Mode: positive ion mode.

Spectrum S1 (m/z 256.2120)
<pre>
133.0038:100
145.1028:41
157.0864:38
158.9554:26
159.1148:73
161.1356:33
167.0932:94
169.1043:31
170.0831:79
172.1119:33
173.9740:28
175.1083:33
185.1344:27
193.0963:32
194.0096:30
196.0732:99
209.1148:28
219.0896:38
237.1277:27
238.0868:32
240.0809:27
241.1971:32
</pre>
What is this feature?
Formula: undetermined. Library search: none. It comes off at 281 s.

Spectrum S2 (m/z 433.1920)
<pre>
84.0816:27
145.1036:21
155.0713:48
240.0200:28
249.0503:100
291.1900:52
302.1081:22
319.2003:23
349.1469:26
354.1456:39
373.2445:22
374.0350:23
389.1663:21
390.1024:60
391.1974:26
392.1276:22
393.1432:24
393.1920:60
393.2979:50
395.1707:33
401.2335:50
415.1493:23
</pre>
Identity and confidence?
By mass alone: 155.0713 C8H11O3+, 84.0816 C5H10N+. Possible markers: 84.0816 (lysine or pipecolate immonium). Formula: undetermined. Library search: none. It comes off at 282 s.

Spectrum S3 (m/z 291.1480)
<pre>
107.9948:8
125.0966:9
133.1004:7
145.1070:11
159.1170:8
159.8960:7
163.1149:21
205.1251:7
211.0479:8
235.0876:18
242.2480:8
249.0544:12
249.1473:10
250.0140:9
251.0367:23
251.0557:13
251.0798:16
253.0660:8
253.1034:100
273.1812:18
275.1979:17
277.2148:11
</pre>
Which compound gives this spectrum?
By mass alone: 159.1170 C12H15+, 125.0966 C8H13O+. Formula: undetermined. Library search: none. It comes off at 283 s.

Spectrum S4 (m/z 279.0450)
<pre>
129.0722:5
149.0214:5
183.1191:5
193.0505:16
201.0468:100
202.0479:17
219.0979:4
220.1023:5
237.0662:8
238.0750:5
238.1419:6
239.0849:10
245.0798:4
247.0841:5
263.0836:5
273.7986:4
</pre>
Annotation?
Tentative formulas, best first: C12H11N2O4S+ (score 0.09, explains 29%). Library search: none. It comes off at 283 s.

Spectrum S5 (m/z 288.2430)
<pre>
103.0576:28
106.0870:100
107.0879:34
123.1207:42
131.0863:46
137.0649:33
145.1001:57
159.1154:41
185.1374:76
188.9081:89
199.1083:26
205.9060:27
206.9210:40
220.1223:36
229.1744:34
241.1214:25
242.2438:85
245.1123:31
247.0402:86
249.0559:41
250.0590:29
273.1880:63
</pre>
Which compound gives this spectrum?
By mass alone: 131.0863 C10H11+. Formula: undetermined. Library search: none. It comes off at 283 s.

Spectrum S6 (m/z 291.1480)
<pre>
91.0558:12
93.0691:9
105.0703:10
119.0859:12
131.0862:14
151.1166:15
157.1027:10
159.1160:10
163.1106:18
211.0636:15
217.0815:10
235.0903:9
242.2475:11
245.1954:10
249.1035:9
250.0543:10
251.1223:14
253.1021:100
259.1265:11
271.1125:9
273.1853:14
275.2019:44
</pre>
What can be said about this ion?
By mass alone: 131.0862 C10H11+, 119.0859 C9H11+, 105.0703 C8H9+. Formula: undetermined. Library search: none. It comes off at 284 s.

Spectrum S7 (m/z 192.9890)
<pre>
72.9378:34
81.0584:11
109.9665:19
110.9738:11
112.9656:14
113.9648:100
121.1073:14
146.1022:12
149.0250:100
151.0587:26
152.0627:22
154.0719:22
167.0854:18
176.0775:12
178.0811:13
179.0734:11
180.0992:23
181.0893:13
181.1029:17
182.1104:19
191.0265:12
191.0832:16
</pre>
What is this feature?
Formula: undetermined. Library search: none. It comes off at 284 s.

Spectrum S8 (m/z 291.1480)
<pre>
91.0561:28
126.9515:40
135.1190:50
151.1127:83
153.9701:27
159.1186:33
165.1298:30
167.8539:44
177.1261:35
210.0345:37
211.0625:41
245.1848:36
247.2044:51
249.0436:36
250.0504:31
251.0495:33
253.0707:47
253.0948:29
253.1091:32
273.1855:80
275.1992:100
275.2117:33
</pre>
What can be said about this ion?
By mass alone: 151.1127 C10H15O+. Formula: undetermined. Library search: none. It comes off at 285 s.

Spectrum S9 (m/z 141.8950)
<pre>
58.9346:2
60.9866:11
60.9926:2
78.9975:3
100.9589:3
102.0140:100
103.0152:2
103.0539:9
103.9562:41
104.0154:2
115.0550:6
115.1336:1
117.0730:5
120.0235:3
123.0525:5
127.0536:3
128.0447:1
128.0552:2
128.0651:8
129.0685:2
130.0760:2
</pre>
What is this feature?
Formula: undetermined. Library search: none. It comes off at 285 s.

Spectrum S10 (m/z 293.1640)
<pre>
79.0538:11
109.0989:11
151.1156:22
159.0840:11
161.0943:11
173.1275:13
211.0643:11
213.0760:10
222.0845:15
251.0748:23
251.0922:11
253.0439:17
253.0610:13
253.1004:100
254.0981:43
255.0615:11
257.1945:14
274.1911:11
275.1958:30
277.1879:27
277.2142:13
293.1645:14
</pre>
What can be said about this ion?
By mass alone: 79.0538 C6H7+. Formula: undetermined. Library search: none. It comes off at 286 s.

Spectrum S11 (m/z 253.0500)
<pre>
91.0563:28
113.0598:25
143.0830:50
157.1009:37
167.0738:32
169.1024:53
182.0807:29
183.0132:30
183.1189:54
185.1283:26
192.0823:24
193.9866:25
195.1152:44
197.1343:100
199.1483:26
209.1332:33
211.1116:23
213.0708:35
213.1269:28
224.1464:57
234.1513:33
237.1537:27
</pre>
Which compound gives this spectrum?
By mass alone: 113.0598 C6H9O2+. Formula: undetermined. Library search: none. It comes off at 287 s.

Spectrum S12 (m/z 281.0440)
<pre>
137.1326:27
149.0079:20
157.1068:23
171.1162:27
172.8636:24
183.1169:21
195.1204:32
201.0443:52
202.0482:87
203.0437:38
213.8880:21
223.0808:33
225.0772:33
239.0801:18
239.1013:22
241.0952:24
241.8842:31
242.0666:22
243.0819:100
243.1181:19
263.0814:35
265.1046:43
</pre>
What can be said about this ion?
Formula: undetermined. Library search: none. It comes off at 287 s.

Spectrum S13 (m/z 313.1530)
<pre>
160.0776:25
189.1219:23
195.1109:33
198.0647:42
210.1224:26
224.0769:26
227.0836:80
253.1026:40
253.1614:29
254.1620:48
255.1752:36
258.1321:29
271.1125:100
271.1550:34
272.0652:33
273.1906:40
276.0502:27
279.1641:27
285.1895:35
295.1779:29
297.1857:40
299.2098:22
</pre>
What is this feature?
Mass differences fit H2S to 279.1641. Formula: undetermined. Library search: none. It comes off at 287 s.

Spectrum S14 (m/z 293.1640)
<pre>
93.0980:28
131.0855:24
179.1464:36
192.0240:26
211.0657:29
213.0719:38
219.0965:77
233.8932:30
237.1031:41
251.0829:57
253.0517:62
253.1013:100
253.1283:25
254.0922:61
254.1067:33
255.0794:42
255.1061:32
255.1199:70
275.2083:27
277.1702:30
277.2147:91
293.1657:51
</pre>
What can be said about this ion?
By mass alone: 131.0855 C10H11+. Formula: undetermined. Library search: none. It comes off at 288 s.

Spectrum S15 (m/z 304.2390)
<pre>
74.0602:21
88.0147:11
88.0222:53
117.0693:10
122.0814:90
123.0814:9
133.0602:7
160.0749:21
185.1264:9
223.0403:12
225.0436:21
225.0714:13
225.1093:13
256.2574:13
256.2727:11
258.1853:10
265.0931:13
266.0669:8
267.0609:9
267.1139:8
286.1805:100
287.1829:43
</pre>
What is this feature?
By mass alone: 123.0814 C8H11O+, 74.0602 C3H8NO+. Formula: undetermined. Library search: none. It comes off at 288 s.

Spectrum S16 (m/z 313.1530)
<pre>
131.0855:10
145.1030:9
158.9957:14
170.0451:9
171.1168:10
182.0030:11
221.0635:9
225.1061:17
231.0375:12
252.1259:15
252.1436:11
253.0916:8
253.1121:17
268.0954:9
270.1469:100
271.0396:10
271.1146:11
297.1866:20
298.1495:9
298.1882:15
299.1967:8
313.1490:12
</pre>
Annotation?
Best ion formula, uncertain: C16H22N2NaO3+. It comes off at 289 s.

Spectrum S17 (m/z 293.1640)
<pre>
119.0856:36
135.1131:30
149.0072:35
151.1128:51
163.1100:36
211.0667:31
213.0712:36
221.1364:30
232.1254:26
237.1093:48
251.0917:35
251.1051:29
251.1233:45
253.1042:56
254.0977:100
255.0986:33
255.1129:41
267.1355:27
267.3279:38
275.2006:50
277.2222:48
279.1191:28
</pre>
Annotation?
By mass alone: 151.1128 C10H15O+, 135.1131 C5H15N2O2+, 119.0856 C9H11+. Formula: undetermined. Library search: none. It comes off at 289 s.

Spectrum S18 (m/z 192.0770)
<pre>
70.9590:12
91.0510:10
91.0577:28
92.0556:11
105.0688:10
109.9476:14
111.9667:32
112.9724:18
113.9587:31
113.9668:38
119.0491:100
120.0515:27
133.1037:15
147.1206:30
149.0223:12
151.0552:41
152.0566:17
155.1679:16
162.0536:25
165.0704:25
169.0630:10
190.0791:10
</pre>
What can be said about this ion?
Likely formula C9H9N3O2 ([M+H]+, ion C9H10N3O2+). It comes off at 291 s.

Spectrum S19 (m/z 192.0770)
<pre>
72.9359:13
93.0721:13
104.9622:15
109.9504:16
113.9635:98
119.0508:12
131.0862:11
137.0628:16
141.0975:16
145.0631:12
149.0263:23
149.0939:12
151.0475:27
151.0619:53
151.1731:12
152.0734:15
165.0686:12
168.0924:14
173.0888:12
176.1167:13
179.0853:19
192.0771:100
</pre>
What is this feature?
Best ion formula, uncertain: C9H10N3O2+. A better scan would help confirm this. It comes off at 292 s.

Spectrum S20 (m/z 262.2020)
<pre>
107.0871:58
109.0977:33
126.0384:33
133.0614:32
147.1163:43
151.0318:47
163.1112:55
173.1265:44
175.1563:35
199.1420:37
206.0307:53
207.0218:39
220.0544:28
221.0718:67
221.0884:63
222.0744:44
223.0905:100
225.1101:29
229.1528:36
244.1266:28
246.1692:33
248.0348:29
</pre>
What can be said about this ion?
Formula: undetermined. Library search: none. It comes off at 293 s.

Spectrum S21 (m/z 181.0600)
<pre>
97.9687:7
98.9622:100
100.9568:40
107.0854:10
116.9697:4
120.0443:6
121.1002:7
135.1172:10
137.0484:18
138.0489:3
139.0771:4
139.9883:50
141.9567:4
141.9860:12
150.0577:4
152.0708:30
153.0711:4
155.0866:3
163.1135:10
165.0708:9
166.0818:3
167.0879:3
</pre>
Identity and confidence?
Formula: undetermined. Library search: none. It comes off at 294 s.

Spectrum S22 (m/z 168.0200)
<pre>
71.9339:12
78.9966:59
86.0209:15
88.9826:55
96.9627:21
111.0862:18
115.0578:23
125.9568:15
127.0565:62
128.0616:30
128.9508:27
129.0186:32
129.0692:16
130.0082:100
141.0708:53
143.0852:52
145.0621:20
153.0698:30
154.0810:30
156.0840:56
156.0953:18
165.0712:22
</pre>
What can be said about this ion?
Formula: undetermined. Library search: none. It comes off at 294 s.

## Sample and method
Sample origin: Lecanicillium psalliotae
Mass spectrometer: Xevo TQ MS
Medium: brown rice
Strain: H35
Study: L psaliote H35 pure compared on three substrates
Keywords: Hyperparasite fungi
